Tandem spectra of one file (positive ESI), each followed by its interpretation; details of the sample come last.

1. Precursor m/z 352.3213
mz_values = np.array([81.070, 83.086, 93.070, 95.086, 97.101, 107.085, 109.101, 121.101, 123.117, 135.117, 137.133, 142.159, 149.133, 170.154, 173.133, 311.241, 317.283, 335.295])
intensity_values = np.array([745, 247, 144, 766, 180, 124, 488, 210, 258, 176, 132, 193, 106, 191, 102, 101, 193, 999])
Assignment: Tentatively the lipid FA 22:3 (C22H38O2, [M+NH4]+). Confidence 0.54. Retention 664 s.
Peak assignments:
81.070: C6H9+
83.086: C6H11+
93.070: C7H9+
95.086: C7H11+
97.101: C7H13+
107.085: C8H11+
109.101: C8H13+
121.101: C9H13+
123.117: C9H15+
135.117: C10H15+
137.133: C10H17+
149.133: C11H17+
170.154: C10H20NO+
173.133: C13H17+
317.283: C22H37O+ loss of H2O + NH3
335.295: C22H39O2+ loss of NH3

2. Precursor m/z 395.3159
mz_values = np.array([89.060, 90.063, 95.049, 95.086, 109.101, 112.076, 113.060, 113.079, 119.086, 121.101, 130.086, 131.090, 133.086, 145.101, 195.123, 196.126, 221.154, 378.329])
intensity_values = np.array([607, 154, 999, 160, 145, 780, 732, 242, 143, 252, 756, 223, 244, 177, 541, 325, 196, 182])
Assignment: C24H43O4+; most likely C24H42O4 as [M+H]+. No structure assigned. This scan alone may not settle the call. Confidence 0.90. Retention 674 s.
Peak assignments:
95.049: C6H7O+
95.086: C7H11+
109.101: C8H13+
113.060: C6H9O2+
119.086: C9H11+
121.101: C9H13+
145.101: C11H13+
221.154: C14H21O2+

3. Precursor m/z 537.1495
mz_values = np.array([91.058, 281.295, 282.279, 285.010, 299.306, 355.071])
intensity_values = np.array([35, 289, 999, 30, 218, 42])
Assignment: Reads as siloxane background ion. This scan alone may not settle the call. Confidence 0.93. Retention 677 s.

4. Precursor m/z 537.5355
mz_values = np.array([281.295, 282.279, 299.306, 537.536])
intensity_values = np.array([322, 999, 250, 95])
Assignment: [M+H]+ of C34H68N2O2; probably N-[2-(hexadecanoylamino)ethyl]hexadecanamide, CCCCCCCCCCCCCCCC(=O)NCCNC(=O)CCCCCCCCCCCCCCC or a near isomer. Likely class: Fatty Acyls. Confidence 0.73. Retention 673 s.
Peak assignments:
281.295: C18H37N2+
282.279: C18H36NO+
299.306: C18H39N2O+
537.536: C34H69N2O2+ precursor
Ranked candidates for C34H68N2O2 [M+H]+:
N-[2-(hexadecanoylamino)ethyl]hexadecanamide, CCCCCCCCCCCCCCCC(=O)NCCNC(=O)CCCCCCCCCCCCCCC, p=0.73
2-hexyl-N-[2-(2-hexyldecanoylamino)ethyl]decanamide, CCCCCCCCC(CCCCCC)C(=O)NCCNC(=O)C(CCCCCC)CCCCCCCC, p=0.04
none of these, p=0.23

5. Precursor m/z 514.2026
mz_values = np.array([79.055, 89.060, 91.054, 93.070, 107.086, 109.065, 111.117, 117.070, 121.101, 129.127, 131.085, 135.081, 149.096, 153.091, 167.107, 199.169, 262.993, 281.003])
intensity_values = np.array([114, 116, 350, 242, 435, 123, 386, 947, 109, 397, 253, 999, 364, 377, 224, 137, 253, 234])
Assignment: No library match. No confident formula. Small ions: 153.091 C9H13O2+, 149.096 C10H13O+, 135.081 C9H11O+, 131.085 C10H11+, 129.127 C8H17O+, 121.101 C9H13+, 117.070 C9H9+, 111.117 C8H15+, 109.065 C7H9O+, 107.086 C8H11+, 93.070 C7H9+, 91.054 C7H7+, 89.060 C4H9O2+, 79.055 C6H7+. Possible markers: 91.054 (benzyl or tropylium). Retention 678 s.

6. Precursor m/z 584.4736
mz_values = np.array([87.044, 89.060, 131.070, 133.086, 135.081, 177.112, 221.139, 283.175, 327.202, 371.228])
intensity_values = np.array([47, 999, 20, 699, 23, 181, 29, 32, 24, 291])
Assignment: Tentatively CCCCCCCCCCCCCCOCCOCCOCCOCCOCCOCCOCCOCCO or a related isomer (C30H62O9, [M+NH4]+). Likely class: Organooxygen compounds. Confidence 0.60. Retention 679 s.
Peak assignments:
87.044: C4H7O2+
89.060: C4H9O2+
133.086: C6H13O3+
177.112: C8H17O4+
371.228: C16H35O9+
Ranked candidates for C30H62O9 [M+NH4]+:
CCCCCCCCCCCCCCOCCOCCOCCOCCOCCOCCOCCOCCO, p=0.60
none of these, p=0.40

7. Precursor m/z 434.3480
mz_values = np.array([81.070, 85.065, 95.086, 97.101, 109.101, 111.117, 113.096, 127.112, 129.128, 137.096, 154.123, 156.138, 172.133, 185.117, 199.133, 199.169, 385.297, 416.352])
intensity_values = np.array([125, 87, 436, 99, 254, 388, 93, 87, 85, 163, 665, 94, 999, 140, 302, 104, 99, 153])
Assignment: Best ion formula, uncertain: C23H48NO6+. This ion alone may not settle the call. Confidence 0.81. Retention 675 s.
Peak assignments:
81.070: C6H9+
85.065: C5H9O+
95.086: C7H11+
97.101: C7H13+
109.101: C8H13+
111.117: C8H15+
113.096: C7H13O+
127.112: C8H15O+
129.128: C8H17O+
137.096: C9H13O+
154.123: C9H16NO+
156.138: C9H18NO+
172.133: C9H18NO2+
185.117: C10H17O3+
199.133: C11H19O3+
199.169: C12H23O2+

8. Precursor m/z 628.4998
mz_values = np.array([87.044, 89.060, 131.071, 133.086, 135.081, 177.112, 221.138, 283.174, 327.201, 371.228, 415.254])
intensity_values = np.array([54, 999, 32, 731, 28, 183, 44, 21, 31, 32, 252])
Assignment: Tentatively CCCCCCCCCCCCCCOCCOCCOCCOCCOCCOCCOCCOCCOCCO or a related isomer (C32H66O10, [M+NH4]+). Confidence 0.65. Retention 678 s.
Peak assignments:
87.044: C4H7O2+
89.060: C4H9O2+
133.086: C6H13O3+
177.112: C8H17O4+
221.138: C10H21O5+
415.254: C18H39O10+
Ranked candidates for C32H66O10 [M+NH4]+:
CCCCCCCCCCCCCCOCCOCCOCCOCCOCCOCCOCCOCCOCCO, p=0.65
none of these, p=0.35

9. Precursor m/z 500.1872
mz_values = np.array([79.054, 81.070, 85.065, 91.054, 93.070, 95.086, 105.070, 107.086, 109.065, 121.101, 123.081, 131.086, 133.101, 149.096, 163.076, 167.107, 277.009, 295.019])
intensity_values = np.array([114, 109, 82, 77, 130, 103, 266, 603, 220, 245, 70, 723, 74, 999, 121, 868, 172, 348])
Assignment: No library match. Formula candidates: C21H30N3O11+ (92% of fragment height). Small ions: 167.107 C10H15O2+, 149.096 C10H13O+, 133.101 C10H13+, 131.086 C10H11+, 123.081 C8H11O+, 121.101 C9H13+, 109.065 C7H9O+, 107.086 C8H11+, 105.070 C8H9+, 95.086 C7H11+, 93.070 C7H9+, 91.054 C7H7+, 85.065 C5H9O+, 81.070 C6H9+, 79.054 C6H7+. Retention 667 s.

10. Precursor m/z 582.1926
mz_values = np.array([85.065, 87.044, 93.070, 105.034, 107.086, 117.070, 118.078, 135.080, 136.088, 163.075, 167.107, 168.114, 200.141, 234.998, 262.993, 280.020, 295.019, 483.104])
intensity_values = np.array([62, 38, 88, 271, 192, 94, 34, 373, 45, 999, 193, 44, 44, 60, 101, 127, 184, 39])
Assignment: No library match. Formula candidates: C25H32N3O13+ (100% of fragment height). Small ions: 167.107 C10H15O2+, 135.080 C9H11O+, 117.070 C9H9+, 107.086 C8H11+, 93.070 C7H9+, 85.065 C5H9O+. Retention 665 s.

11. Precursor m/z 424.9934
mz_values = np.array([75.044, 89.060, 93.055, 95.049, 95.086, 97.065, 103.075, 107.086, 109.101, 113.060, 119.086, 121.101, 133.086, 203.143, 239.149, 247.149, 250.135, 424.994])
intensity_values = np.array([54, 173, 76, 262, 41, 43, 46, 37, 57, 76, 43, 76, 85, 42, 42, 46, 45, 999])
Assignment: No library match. Formula candidates: C15H14KO10S+ (76% of fragment height). Small ions: 133.086 C6H13O3+, 121.101 C9H13+, 119.086 C9H11+, 113.060 C6H9O2+, 109.101 C8H13+, 107.086 C8H11+, 103.075 C5H11O2+, 97.065 C6H9O+, 95.086 C7H11+, 95.049 C6H7O+, 93.055 C3H9O3+, 89.060 C4H9O2+, 75.044 C3H7O2+. Possible markers: 133.086 (polyethylene glycol unit), 89.060 (polyethylene glycol unit). Retention 668 s.

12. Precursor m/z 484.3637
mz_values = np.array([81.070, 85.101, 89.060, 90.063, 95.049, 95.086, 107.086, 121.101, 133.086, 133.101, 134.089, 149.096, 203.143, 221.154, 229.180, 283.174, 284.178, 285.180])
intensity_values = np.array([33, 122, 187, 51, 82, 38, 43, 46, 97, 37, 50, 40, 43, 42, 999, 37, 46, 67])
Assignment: C27H50NO6+; most likely C27H46O6 as [M+NH4]+. No structure assigned. This scan alone may not settle the call. Confidence 0.81. Retention 666 s.
Peak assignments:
85.101: C6H13+
95.049: C6H7O+
107.086: C8H11+
121.101: C9H13+
149.096: C10H13O+
203.143: C14H19O+
221.154: C14H21O2+
229.180: C13H25O3+

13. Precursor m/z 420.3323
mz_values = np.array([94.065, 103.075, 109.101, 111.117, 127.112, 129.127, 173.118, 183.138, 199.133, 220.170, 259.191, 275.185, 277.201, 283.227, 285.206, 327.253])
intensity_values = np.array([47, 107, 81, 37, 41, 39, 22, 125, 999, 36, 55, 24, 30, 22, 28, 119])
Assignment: Tentatively Bis(2-butoxyethyl) decanedioate, CCCCOCCOC(=O)CCCCCCCCC(=O)OCCOCCCC or a related isomer (C22H42O6, [M+NH4]+). Confidence 0.56. Retention 664 s.
Peak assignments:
103.075: C5H11O2+
109.101: C8H13+
127.112: C8H15O+
183.138: C11H19O2+
199.133: C11H19O3+
259.191: C14H27O4+
327.253: C19H35O4+ loss of C3H11NO2

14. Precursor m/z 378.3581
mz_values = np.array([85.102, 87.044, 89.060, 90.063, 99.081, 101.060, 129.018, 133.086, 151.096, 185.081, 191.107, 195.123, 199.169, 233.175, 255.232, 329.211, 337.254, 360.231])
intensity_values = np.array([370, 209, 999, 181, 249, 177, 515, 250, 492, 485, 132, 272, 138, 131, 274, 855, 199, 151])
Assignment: Tentatively 2-[2-(2-pentadecoxyethoxy)ethoxy]ethanol, CCCCCCCCCCCCCCCOCCOCCOCCO or a related isomer (C21H44O4, [M+NH4]+). Confidence 0.50. Retention 670 s.
Peak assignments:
85.102: C6H13+
87.044: C4H7O2+
99.081: C6H11O+
101.060: C5H9O2+
151.096: C6H15O4+
199.169: C12H23O2+
Ranked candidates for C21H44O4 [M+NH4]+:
2-[2-(2-pentadecoxyethoxy)ethoxy]ethanol, CCCCCCCCCCCCCCCOCCOCCOCCO, p=0.27
none of these, p=0.73

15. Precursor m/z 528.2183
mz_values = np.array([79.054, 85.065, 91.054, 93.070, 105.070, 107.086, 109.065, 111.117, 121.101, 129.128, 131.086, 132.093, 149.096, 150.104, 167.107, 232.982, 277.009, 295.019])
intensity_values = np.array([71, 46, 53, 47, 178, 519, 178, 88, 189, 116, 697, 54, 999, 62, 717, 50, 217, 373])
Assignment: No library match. Formula candidates: C25H39NO7PS+ (100% of fragment height). Small ions: 167.107 C10H15O2+, 149.096 C10H13O+, 131.086 C10H11+, 129.128 C8H17O+, 121.101 C9H13+, 111.117 C8H15+, 109.065 C7H9O+, 107.086 C8H11+, 105.070 C8H9+, 91.054 C7H7+, 79.054 C6H7+. Retention 679 s.

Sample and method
Source given for the study: environmental samples
Acquired on: Q Exactive
Study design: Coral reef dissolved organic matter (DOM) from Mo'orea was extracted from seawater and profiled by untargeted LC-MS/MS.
Material: seawater DOM (PPL extract)
Setting: coral reef, Mo'orea
Method: Q Exactive LC-MS/MS, PPL extract
Title: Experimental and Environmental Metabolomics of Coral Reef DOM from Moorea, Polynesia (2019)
